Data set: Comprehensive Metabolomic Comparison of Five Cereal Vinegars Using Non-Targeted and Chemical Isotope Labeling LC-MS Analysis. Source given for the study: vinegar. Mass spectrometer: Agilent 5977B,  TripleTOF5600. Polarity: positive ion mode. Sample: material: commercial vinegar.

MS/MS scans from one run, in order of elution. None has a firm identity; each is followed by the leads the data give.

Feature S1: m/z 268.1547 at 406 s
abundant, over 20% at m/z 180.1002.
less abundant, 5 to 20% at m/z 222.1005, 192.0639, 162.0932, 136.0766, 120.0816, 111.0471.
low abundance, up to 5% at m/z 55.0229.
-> Low-mass fragments fit 136.0766 C8H10NO+, 120.0816 C8H10N+. Often a marker: 136.0766 (tyrosine immonium); isomers are possible. Formula: undetermined. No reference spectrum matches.

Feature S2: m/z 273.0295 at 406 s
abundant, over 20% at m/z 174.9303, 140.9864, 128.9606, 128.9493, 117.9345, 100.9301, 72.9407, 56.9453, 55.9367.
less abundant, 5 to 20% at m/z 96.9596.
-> Likely inorganic or metal-containing ion.

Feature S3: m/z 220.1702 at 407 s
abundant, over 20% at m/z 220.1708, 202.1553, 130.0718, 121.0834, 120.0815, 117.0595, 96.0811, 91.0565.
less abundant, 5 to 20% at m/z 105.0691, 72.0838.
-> Low-mass fragments fit 120.0815 C8H10N+, 96.0811 C6H10N+. Often a marker: 120.0815 (phenylalanine immonium); isomers are possible. Formula: undetermined. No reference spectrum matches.

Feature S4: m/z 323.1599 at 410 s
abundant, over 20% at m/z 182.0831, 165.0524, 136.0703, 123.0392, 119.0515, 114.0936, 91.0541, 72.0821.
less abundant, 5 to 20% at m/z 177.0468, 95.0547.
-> Low-mass fragments fit 91.0541 C7H7+. Often a marker: 91.0541 (benzyl or tropylium); isomers are possible. Formula: undetermined. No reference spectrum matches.

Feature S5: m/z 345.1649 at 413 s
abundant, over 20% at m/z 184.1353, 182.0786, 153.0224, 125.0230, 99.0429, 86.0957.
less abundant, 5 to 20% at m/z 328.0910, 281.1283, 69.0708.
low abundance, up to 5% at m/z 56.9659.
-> Low-mass fragments fit 86.0957 C5H12N+, 69.0708 C5H9+. Often a marker: 86.0957 (leucine or isoleucine immonium); isomers are possible. Formula: undetermined. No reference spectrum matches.

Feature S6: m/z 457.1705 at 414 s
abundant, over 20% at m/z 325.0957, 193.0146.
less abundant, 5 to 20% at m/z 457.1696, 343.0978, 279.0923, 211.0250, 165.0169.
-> Formula candidates: C22H25N4O7+ 0.14. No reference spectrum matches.

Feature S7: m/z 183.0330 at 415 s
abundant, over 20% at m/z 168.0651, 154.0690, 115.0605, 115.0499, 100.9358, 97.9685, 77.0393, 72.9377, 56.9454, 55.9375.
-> Low-mass fragments fit 77.0393 C6H5+. Formula: undetermined. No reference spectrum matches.

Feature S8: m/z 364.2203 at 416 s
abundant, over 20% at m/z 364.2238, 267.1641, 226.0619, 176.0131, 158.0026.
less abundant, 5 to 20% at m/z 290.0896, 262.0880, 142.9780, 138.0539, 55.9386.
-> Composition C17H31N3NaO4+; not identified further. This ion alone may not settle the call. Much of the strong signal is not assigned to this ion.

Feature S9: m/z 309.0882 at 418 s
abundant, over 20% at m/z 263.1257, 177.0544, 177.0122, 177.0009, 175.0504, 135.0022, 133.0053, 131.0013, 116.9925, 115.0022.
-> Low-mass fragments fit 115.0022 C4H3O4+. Formula: undetermined. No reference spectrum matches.

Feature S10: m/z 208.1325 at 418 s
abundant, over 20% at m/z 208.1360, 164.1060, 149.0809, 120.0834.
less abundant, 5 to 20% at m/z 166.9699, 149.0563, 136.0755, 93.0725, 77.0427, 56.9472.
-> Composition C12H18NO2+; not identified further.

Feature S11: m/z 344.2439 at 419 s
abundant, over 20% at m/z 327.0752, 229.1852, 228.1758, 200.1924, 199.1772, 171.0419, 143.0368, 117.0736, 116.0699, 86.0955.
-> Ion formula probably C18H34NO5+. This spectrum alone may not be enough to confirm it. Much of the strong signal is not assigned to this ion.

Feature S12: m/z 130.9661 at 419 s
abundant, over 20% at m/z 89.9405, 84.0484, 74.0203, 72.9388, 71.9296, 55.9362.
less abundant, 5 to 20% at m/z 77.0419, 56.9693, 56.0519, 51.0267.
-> Likely inorganic or metal-containing ion.

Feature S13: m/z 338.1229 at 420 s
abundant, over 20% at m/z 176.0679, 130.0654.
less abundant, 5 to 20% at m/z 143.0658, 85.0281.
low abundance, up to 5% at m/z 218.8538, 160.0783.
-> Tentatively N-glucopyranosyl indole-3-acetic acid, O=C(O)Cc1cn(C2OC(CO)C(O)C(O)C2O)c2ccccc12 (C16H19NO7, [M+H]+).
Chance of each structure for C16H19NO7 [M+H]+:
- N-glucopyranosyl indole-3-acetic acid, O=C(O)Cc1cn(C2OC(CO)C(O)C(O)C2O)c2ccccc12 65%
- none of these 35%
Peak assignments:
- 85.0281 C4H5O2+
- 130.0654 C9H8N+

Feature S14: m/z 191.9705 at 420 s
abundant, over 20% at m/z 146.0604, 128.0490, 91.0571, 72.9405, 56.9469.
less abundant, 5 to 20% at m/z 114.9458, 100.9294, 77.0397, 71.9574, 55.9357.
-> Formula: undetermined. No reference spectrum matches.

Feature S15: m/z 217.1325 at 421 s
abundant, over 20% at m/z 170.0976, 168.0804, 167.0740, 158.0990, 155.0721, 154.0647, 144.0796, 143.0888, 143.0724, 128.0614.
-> Likely formula C13H16N2O ([M+H]+, ion C13H17N2O+). Likely class: Indoles and derivatives.
Peak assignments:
- 128.0614 C10H8+•
- 143.0724 C10H9N+•
- 154.0647 C11H8N+ (loss of C2H9NO)
- 155.0721 C11H9N+•
- 167.0740 C12H9N+•
- 168.0804 C12H10N+ (loss of CH7NO)
- 170.0976 C12H12N+ (loss of CH5NO)

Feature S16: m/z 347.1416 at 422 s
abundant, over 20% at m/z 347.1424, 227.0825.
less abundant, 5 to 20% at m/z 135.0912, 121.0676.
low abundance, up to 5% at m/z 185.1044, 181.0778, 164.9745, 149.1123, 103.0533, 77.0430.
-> Formula candidates: C18H23N2O3S+ 0.62. The first would be C18H22N2O3S as [M+H]+. Assuming C18H23N2O3S+: peaks explained: 227.0825 C13H11N2O2+, 135.0912 C8H11N2+, 121.0676 C5H13OS+, 103.0533 C8H7+, 77.0430 C3H9S+. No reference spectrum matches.

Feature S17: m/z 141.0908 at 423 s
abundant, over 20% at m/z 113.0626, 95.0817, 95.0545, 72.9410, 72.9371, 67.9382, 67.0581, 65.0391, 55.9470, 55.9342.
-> Likely formula C8H12O2 ([M+H]+, ion C8H13O2+). Much of the strong signal is not assigned to this ion.

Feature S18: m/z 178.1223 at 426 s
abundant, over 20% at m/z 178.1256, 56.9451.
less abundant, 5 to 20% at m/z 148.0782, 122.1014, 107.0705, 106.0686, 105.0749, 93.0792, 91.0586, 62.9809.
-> Formula: undetermined. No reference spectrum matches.

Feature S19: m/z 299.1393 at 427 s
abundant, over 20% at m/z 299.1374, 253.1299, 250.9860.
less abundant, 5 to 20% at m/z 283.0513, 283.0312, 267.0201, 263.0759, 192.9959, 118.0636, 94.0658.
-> Likely formula C17H18N2O3 ([M+H]+, ion C17H19N2O3+).

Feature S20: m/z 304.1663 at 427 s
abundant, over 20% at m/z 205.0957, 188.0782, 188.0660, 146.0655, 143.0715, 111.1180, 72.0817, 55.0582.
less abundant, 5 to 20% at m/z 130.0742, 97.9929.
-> Ion formula probably C16H22N3O3+. Much of the strong signal is not assigned to this ion.

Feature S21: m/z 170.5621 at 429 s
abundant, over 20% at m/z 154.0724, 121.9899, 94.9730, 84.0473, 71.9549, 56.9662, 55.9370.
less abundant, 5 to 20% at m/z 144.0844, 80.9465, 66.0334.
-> Formula: undetermined. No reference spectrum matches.

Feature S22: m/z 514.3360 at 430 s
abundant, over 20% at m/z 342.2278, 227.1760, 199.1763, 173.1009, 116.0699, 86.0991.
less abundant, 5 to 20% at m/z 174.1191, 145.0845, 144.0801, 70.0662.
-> Low-mass fragments fit 116.0699 C5H10NO2+, 70.0662 C4H8N+. Formula: undetermined. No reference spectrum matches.

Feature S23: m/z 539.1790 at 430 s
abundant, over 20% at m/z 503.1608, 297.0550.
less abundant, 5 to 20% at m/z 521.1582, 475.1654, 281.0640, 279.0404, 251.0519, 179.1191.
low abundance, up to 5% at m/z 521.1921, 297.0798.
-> Mass differences fit 2 H2O to 503.1608, CH2O2 + H2O to 475.1654. Formula: undetermined. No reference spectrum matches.

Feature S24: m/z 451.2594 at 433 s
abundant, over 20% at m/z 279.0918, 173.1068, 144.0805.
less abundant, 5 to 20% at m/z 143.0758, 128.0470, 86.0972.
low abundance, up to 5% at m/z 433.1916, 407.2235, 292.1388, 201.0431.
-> Low-mass fragments fit 144.0805 C10H10N+, 86.0972 C5H12N+. Formula: undetermined. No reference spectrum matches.

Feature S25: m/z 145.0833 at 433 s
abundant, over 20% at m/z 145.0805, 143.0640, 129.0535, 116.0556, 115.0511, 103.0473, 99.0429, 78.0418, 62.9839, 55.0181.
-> Mass differences fit C2H6O to 99.0429. Formula: undetermined. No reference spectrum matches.

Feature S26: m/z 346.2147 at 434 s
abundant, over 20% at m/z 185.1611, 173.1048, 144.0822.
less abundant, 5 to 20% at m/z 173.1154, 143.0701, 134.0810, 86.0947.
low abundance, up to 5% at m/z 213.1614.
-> Low-mass fragments fit 144.0822 C10H10N+, 134.0810 C5H12NO3+. Formula candidates: C16H32N3O3S+ 0.26. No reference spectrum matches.

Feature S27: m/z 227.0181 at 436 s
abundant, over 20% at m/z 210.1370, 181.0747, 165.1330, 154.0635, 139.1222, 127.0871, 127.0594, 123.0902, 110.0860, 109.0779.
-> Formula: undetermined. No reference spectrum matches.

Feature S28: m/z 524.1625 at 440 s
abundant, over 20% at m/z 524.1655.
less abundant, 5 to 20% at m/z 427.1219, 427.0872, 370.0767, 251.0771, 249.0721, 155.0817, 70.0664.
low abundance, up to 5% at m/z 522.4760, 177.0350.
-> Formula: undetermined. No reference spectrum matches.

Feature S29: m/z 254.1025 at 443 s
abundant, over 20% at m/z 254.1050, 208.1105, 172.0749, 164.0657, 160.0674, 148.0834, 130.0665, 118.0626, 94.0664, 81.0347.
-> Low-mass fragments fit 130.0665 C9H8N+, 94.0664 C6H8N+, 81.0347 C5H5O+. Often a marker: 130.0665 (indole methylene); isomers are possible. Formula: undetermined. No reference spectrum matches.

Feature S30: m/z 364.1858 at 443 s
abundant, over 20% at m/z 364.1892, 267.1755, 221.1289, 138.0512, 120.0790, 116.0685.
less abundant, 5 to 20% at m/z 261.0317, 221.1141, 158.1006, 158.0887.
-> Ion formula probably C18H26N3O5+.
Chance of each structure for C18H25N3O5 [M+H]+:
- Thr-Phe-Pro, CC(O)C(N)C(=O)NC(Cc1ccccc1)C(=O)N1CCCC1C(=O)O 35%
- none of these 65%
Peak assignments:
- 221.1141 C8H17N2O5+ (loss of C10H9N)
- 221.1289 C12H17N2O2+ (loss of C6H9NO3)
- 364.1892 C18H26N3O5+ precursor

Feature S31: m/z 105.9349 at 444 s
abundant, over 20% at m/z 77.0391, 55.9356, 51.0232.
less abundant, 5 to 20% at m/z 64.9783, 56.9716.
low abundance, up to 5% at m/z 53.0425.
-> Formula: undetermined. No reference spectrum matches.

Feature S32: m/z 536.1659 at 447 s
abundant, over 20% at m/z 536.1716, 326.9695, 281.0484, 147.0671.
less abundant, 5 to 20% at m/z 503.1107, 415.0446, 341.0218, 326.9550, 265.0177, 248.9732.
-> Likely siloxane background ion.

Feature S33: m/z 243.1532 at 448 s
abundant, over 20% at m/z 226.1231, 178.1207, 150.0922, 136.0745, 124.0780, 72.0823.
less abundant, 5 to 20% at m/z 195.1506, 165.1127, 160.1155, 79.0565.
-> Mass differences fit CH4S to 195.1506. Formula: undetermined. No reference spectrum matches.

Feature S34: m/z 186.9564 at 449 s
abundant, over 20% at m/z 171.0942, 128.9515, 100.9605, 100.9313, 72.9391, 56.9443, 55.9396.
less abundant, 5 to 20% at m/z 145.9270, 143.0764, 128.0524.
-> Likely inorganic or metal-containing ion.
